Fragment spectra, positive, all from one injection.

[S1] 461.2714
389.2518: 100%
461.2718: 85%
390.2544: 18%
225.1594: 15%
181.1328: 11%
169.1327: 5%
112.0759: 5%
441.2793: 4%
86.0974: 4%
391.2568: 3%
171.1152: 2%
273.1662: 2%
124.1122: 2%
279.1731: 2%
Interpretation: C21H42NaO9+; most likely C21H42O9 as [M+Na]+. No structure assigned. A better scan would help confirm this. Confidence 0.72. RT = 4.7 min.
Possible structures for C21H42O9 [M+Na]+ (probability): 29% CCCCCCOCCOCCOCCOCCOCCOCCOCCC(=O)O; 6% CC(O)COC(C)COC(C)COC(C)COC(C)COC(C)COCCC(=O)O; 65% none of these

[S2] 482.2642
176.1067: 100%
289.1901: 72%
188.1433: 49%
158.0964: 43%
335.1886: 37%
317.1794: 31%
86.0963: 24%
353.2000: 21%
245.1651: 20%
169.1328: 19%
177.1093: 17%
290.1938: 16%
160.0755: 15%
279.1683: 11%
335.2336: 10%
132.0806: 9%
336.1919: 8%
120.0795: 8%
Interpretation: Small ions: 158.0964 C11H12N+, 132.0806 C9H10N+, 86.0963 C5H12N+. Possible markers: 86.0963 (leucine or isoleucine immonium). Formula candidates: C27H36N3O5+ 0.16. RT = 5.2 min

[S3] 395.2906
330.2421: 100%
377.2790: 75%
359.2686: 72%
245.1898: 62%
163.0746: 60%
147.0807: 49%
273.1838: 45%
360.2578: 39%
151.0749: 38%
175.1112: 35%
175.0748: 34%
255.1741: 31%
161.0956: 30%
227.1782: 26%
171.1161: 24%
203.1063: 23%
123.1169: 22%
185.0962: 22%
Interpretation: C22H39N2O4+; most likely C22H38N2O4 as [M+H]+. No structure assigned. A better scan would help confirm this. Confidence 0.74. RT = 4.9 min.
Assigned peaks: 123.1169 C9H15+; 147.0807 C10H11O+; 151.0749 C9H11O2+; 161.0956 C11H13O+; 163.0746 C10H11O2+; 171.1161 C13H15+; 175.0748 C11H11O2+; 175.1112 C12H15O+; 185.0962 C13H13O+; 203.1063 C13H15O2+ (C9H24N2O2 lost); 245.1898 C17H25O+ (C5H14N2O3 lost); 330.2421 C21H32NO2+ (CH7NO2 lost); 359.2686 C22H35N2O2+ (2 H2O lost); 377.2790 C22H37N2O3+ (H2O lost)

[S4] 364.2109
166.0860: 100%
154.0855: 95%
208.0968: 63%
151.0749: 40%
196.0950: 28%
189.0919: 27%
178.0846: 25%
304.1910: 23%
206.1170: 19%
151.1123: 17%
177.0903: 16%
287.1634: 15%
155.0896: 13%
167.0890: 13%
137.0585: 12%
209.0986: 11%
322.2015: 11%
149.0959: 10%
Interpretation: C20H30NO5+; most likely C20H29NO5 as [M+H]+. No structure assigned. Confidence 0.84. RT = 5.2 min.
Assigned peaks: 137.0585 C8H9O2+; 149.0959 C10H13O+; 151.0749 C9H11O2+; 151.1123 C10H15O+; 154.0855 C8H12NO2+; 166.0860 C9H12NO2+ (C11H18O3 lost); 177.0903 C11H13O2+ (C9H17NO3 lost); 178.0846 C10H12NO2+ (C10H18O3 lost); 196.0950 C10H14NO3+ (C10H16O2 lost); 206.1170 C12H16NO2+ (C8H14O3 lost); 208.0968 C11H14NO3+ (C9H16O2 lost); 287.1634 C18H23O3+ (C2H7NO2 lost); 304.1910 C18H26NO3+ (C2H4O2 lost); 322.2015 C18H28NO4+ (C2H2O lost)

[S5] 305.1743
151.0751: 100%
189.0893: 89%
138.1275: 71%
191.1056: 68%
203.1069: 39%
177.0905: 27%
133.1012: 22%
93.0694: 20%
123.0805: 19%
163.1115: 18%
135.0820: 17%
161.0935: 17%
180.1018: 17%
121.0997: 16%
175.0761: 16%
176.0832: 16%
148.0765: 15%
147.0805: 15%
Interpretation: C18H25O4+; most likely C18H24O4 as [M+H]+. No structure assigned. Confidence 0.85. RT = 4.9 min.
Assigned peaks: 93.0694 C7H9+; 123.0805 C8H11O+ (C10H14O3 lost); 133.1012 C10H13+ (C8H12O4 lost); 147.0805 C10H11O+ (C8H14O3 lost); 151.0751 C9H11O2+ (C9H14O2 lost); 163.1115 C11H15O+ (C7H10O3 lost); 175.0761 C11H11O2+ (C7H14O2 lost); 176.0832 C11H12O2+•; 177.0905 C11H13O2+ (C7H12O2 lost); 189.0893 C12H13O2+ (C6H12O2 lost); 191.1056 C12H15O2+ (C6H10O2 lost); 203.1069 C13H15O2+ (C5H10O2 lost)
Possible structures for C18H24O4 [M+H]+ (probability): 17% CC(=CCCC1(C)CCc2cc(O)c(C)c(C)c2O1)C(=O)O (in silico); 83% none of these

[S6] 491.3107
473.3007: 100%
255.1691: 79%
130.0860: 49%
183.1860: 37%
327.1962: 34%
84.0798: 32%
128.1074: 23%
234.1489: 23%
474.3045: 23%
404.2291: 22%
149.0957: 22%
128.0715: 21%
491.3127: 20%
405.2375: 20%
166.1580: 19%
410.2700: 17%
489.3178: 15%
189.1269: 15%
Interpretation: C27H43N2O6+; most likely C27H42N2O6 as [M+H]+. No structure assigned. Confidence 0.73. RT = 5.0 min.
Assigned peaks: 84.0798 C5H10N+; 128.1074 C7H14NO+; 130.0860 C6H12NO2+; 149.0957 C10H13O+; 166.1580 C11H20N+; 183.1860 C11H23N2+; 189.1269 C13H17O+; 234.1489 C14H20NO2+; 255.1691 C13H23N2O3+; 327.1962 C21H27O3+ (C6H16N2O3 lost); 404.2291 C22H32N2O5+•; 405.2375 C22H33N2O5+ (C5H10O lost); 410.2700 C26H36NO3+ (CH7NO3 lost); 473.3007 C27H41N2O5+ (H2O lost); 491.3127 precursor

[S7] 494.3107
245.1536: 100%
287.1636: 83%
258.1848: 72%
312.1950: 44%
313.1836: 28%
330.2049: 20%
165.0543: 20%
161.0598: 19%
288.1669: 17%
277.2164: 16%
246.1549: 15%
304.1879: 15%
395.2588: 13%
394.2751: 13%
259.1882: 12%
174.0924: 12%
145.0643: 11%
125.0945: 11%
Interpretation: C27H44NO7+; most likely C27H43NO7 as [M+H]+. No structure assigned. A better scan would help confirm this. Confidence 0.82. RT = 4.6 min.
Assigned peaks: 145.0643 C10H9O+; 161.0598 C10H9O2+; 165.0543 C9H9O3+; 245.1536 C16H21O2+; 258.1848 C17H24NO+; 277.2164 C18H29O2+; 287.1636 C18H23O3+; 330.2049 C20H28NO3+ (C7H16O4 lost); 394.2751 C26H36NO2+ (CH8O5 lost); 395.2588 C26H35O3+ (CH9NO4 lost)

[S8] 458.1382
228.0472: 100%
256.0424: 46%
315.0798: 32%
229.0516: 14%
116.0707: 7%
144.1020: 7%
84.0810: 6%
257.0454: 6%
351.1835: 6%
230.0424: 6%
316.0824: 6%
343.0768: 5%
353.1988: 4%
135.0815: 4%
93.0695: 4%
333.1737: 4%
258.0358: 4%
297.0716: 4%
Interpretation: Small ions: 144.1020 C7H14NO2+, 116.0707 C5H10NO2+, 84.0810 C5H10N+. RT = 4.6 min

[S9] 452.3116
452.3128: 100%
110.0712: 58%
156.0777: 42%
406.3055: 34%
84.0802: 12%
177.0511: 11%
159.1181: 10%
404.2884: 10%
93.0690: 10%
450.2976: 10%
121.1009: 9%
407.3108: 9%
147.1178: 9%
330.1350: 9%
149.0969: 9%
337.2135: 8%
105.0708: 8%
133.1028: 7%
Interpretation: C24H42N3O5+; most likely C24H41N3O5 as [M+H]+. No structure assigned. A better scan would help confirm this. Confidence 0.71. RT = 4.6 min.
Assigned peaks: 84.0802 C5H10N+; 93.0690 C7H9+; 110.0712 C5H8N3+; 121.1009 C9H13+; 177.0511 C5H9N2O5+; 404.2884 C23H38N3O3+ (CH4O2 lost); 406.3055 C23H40N3O3+ (CH2O2 lost); 452.3128 precursor

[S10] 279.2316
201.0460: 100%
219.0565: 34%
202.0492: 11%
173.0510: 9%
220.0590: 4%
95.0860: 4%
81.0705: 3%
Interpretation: Composition C18H31O2+; not identified further. A better scan would help confirm this. Much of the strong signal is not assigned to this ion. RT = 5.2 min

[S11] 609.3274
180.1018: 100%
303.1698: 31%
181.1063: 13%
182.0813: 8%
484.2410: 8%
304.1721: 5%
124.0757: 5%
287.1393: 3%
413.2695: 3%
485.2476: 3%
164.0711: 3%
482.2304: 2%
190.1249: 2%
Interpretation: C33H45N4O7+; most likely C33H44N4O7 as [M+H]+. No structure assigned. Confidence 0.85. RT = 4.7 min.
Assigned peaks: 124.0757 C7H10NO+; 180.1018 C10H14NO2+; 182.0813 C9H12NO3+; 303.1698 C17H23N2O3+; 484.2410 C26H34N3O6+ (C7H11NO lost)
Possible structures for C33H44N4O7 [M+H]+ (probability): 30% CCC1=C(C)C(Cc2[nH]c(Cc3[nH]c(CC4NC(=O)C(C)=C4CCO)c(C)c3CCC(=O)O)c(CCC(=O)O)c2C)NC1=O; 4% CC=C1C(=O)NC(Cc2[nH]c(Cc3[nH]c(=CC4NC(=O)C(C)C4CC)c(=CO)c3CCC(=O)O)c(CCC(=O)O)c2C)C1C; 4% CCC1C(=O)NC(Cc2[nH]c(Cc3[nH]c(C=C4NC(=O)C(C)C4CC)c(C)c3CCC(=O)O)c(CCC(=O)O)c2C)C1=CO; 62% none of these

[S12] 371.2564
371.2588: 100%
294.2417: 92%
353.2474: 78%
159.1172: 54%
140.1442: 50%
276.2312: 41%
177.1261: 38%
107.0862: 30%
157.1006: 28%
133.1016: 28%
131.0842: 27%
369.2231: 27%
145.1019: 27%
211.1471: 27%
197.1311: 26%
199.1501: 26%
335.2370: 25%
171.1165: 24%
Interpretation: Composition C24H35O3+; not identified further. Likely class: Steroids and steroid derivatives. Confidence 0.99. RT = 4.6 min.
Assigned peaks: 107.0862 C8H11+; 131.0842 C10H11+; 133.1016 C10H13+; 145.1019 C11H13+; 157.1006 C12H13+; 159.1172 C12H15+; 171.1165 C13H15+; 177.1261 C12H17O+ (C12H18O2 lost); 197.1311 C15H17+ (C9H18O3 lost); 211.1471 C16H19+ (C8H16O3 lost); 335.2370 C24H31O+ (2 H2O lost); 353.2474 C24H33O2+ (H2O lost); 371.2588 precursor

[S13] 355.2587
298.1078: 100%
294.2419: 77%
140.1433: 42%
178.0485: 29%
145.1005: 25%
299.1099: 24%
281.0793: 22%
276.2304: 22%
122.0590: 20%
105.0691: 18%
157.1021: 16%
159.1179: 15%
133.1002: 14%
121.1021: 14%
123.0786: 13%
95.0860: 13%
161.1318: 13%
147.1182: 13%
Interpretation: Small ions: 161.1318 C12H17+, 145.1005 C11H13+, 140.1433 C9H18N+, 133.1002 C10H13+, 105.0691 C8H9+, 95.0860 C7H11+. RT = 4.6 min

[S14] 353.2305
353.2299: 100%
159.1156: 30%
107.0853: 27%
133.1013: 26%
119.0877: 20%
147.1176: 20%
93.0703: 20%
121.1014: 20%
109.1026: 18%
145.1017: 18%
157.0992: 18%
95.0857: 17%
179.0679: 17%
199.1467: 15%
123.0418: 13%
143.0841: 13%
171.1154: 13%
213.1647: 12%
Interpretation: Composition C20H33O5+; not identified further. A better scan would help confirm this. Confidence 0.96. RT = 4.8 min.
Assigned peaks: 93.0703 C7H9+; 95.0857 C7H11+; 107.0853 C8H11+; 121.1014 C9H13+; 133.1013 C10H13+; 143.0841 C11H11+; 145.1017 C11H13+; 159.1156 C12H15+ (C8H18O5 lost); 171.1154 C13H15+ (C7H18O5 lost); 353.2299 precursor

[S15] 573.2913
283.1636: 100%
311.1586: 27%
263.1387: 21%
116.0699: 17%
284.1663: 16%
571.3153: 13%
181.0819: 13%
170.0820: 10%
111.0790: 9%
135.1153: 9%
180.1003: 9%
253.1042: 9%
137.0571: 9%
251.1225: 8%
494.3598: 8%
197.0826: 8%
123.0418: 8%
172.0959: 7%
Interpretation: Small ions: 116.0699 C5H10NO2+. RT = 5.1 min

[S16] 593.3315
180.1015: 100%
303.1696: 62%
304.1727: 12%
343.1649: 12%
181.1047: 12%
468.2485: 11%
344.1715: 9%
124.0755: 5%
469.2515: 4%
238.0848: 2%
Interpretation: Tentatively Urobilinogen, CCC1=C(C)C(Cc2[nH]c(Cc3[nH]c(CC4NC(=O)C(C)=C4CC)c(C)c3CCC(=O)O)c(CCC(=O)O)c2C)NC1=O (C33H44N4O6, [M+H]+). Likely class: Tetrapyrroles and derivatives. Confidence 0.65. RT = 5.4 min.
Assigned peaks: 124.0755 C7H10NO+; 180.1015 C10H14NO2+; 303.1696 C17H23N2O3+; 343.1649 C19H23N2O4+; 468.2485 C26H34N3O5+ (C7H11NO lost)
Possible structures for C33H44N4O6 [M+H]+ (probability): 65% Urobilinogen, CCC1=C(C)C(Cc2[nH]c(Cc3[nH]c(CC4NC(=O)C(C)=C4CC)c(C)c3CCC(=O)O)c(CCC(=O)O)c2C)NC1=O; 6% CCC1=C(C)C(Cc2[nH]c(Cc3[nH]c(CC4NC(=O)C(CC)=C4C)c(C)c3CCC(=O)O)c(CCC(=O)O)c2C)NC1=O; 29% none of these

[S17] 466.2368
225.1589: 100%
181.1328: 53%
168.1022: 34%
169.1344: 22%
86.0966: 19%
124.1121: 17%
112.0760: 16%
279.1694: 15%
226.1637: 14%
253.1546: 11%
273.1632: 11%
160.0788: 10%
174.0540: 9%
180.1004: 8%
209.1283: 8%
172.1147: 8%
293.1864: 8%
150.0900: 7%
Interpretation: C23H36N3O5S+; most likely C23H35N3O5S as [M+H]+. No structure assigned. Confidence 0.88. RT = 4.8 min.
Assigned peaks: 86.0966 C5H12N+; 112.0760 C6H10NO+; 124.1121 C8H14N+; 150.0900 C9H12NO+; 160.0788 C7H14NOS+; 168.1022 C9H14NO2+; 172.1147 C9H18NS+; 174.0540 C10H8NO2+; 180.1004 C10H14NO2+; 181.1328 C10H17N2O+; 209.1283 C11H17N2O2+; 225.1589 C12H21N2O2+; 253.1546 C13H21N2O3+; 279.1694 C15H23N2O3+ (C8H13NO2S lost); 293.1864 C16H25N2O3+ (C7H11NO2S lost)

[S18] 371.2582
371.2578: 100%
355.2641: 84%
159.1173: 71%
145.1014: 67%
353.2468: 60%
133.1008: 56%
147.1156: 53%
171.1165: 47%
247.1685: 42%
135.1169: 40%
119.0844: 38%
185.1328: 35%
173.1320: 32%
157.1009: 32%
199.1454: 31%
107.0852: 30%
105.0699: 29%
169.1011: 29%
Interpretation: Composition C24H35O3+; not identified further. Likely class: Steroids and steroid derivatives. A better scan would help confirm this. Confidence 0.98. RT = 5.3 min.
Assigned peaks: 105.0699 C8H9+; 107.0852 C8H11+; 119.0844 C9H11+; 133.1008 C10H13+; 135.1169 C10H15+; 145.1014 C11H13+; 147.1156 C11H15+; 157.1009 C12H13+; 159.1173 C12H15+; 169.1011 C13H13+; 171.1165 C13H15+; 173.1320 C13H17+ (C11H18O3 lost); 185.1328 C14H17+ (C10H18O3 lost); 247.1685 C16H23O2+ (C8H12O lost); 353.2468 C24H33O2+ (H2O lost); 371.2578 precursor

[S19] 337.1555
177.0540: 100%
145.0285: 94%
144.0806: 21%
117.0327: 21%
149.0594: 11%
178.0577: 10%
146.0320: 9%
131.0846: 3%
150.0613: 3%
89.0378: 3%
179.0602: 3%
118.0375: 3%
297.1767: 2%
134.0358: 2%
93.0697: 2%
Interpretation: [M+H]+ of C20H20N2O3, probably COc1cc(C=CC(=O)NCCc2c[nH]c3ccccc23)ccc1O. Confidence 0.73. RT = 4.9 min.
Assigned peaks: 117.0327 C8H5O+; 144.0806 C10H10N+ (C10H11NO3 lost); 145.0285 C9H5O2+ (C11H16N2O lost); 149.0594 C9H9O2+ (C11H12N2O lost); 177.0540 C10H9O3+ feruloyl acylium
Possible structures for C20H20N2O3 [M+H]+ (probability): 73% COc1cc(C=CC(=O)NCCc2c[nH]c3ccccc23)ccc1O; 27% none of these

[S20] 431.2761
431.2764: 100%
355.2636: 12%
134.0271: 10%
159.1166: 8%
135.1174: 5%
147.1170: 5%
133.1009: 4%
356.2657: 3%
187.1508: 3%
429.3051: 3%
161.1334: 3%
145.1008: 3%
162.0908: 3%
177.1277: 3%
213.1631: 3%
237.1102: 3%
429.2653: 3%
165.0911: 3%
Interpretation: Tentative composition C24H40NaO5+. Confidence 0.89. RT = 5.1 min.
Assigned peaks: 133.1009 C10H13+; 135.1174 C10H15+; 145.1008 C11H13+; 147.1170 C11H15+; 159.1166 C12H15+; 165.0911 C10H13O2+; 177.1277 C12H17O+; 213.1631 C16H21+; 355.2636 C24H35O2+ (H5NaO3 lost); 431.2764 precursor

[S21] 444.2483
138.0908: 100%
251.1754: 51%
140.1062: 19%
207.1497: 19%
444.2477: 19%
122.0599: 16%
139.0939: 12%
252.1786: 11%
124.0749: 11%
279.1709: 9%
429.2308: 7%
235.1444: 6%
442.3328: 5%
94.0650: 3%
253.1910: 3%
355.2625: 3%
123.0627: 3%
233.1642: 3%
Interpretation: Formula candidates: C24H34N3O5+ 0.26. RT = 5.1 min

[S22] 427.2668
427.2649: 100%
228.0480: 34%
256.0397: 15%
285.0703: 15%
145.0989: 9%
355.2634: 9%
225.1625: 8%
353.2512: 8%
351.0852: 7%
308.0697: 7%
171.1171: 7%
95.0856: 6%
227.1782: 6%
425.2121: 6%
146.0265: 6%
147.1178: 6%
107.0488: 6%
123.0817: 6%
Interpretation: Small ions: 171.1171 C13H15+, 95.0856 C7H11+. RT = 4.8 min

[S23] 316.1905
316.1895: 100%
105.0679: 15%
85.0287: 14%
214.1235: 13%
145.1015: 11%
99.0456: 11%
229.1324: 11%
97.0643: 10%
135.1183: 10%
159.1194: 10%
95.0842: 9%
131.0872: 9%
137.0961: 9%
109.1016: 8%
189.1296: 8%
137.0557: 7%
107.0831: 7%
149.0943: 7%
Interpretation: Tentative composition C19H26NO3+. RT = 4.7 min

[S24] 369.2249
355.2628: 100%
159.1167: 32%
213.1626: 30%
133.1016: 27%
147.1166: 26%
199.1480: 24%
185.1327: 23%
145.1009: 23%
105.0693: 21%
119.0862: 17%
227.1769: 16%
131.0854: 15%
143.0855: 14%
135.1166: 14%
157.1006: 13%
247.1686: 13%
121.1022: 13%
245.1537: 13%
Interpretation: Small ions: 159.1167 C12H15+, 157.1006 C12H13+, 147.1166 C11H15+, 145.1009 C11H13+, 143.0855 C11H11+, 135.1166 C10H15+, 133.1016 C10H13+, 131.0854 C10H11+, 119.0862 C9H11+, 105.0693 C8H9+. RT = 4.7 min

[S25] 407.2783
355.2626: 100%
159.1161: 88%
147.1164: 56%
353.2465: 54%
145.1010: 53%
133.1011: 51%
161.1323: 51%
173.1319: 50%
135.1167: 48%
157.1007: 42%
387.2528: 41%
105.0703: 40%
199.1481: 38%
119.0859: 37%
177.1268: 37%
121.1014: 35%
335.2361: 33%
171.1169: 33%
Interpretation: Composition C24H39O5+; not identified further. Confidence 1.00. RT = 5.2 min.
Assigned peaks: 105.0703 C8H9+; 119.0859 C9H11+; 121.1014 C9H13+; 133.1011 C10H13+; 135.1167 C10H15+; 145.1010 C11H13+; 147.1164 C11H15+; 157.1007 C12H13+; 159.1161 C12H15+; 161.1323 C12H17+; 171.1169 C13H15+; 173.1319 C13H17+; 177.1268 C12H17O+; 199.1481 C15H19+; 335.2361 C24H31O+ (H8O4 lost); 353.2465 C24H33O2+ (3 H2O lost)

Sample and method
Source: Mus musculus
Mass spectrometer: maXis
Preparation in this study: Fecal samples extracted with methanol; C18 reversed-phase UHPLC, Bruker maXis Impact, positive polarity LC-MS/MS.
Extract: methanol
Method: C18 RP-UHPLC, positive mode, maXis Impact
Material: feces
Study: SEED Mouse Fecal
MassIVE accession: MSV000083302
